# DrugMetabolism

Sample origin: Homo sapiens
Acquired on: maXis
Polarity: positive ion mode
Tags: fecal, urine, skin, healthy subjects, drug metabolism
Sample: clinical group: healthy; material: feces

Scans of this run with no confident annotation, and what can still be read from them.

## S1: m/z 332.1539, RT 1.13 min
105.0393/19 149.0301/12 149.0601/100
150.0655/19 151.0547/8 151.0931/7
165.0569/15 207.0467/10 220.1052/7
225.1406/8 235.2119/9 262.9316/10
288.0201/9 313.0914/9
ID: No annotation.

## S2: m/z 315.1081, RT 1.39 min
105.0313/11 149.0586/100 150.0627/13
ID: Tentative formulas, best first: C15H15N4O4+ 0.20.

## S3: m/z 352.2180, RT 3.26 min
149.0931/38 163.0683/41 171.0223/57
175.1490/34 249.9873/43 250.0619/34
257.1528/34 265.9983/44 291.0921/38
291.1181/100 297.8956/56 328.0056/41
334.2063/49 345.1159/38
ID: Ion formula probably C18H32NaO5+. The selected precursor is its M+1 isotope peak.

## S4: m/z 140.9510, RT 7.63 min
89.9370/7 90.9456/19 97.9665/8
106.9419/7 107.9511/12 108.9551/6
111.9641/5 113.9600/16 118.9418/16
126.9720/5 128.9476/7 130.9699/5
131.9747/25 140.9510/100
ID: Likely inorganic or metal-containing ion. This scan alone may not settle the call. Confidence 0.72.
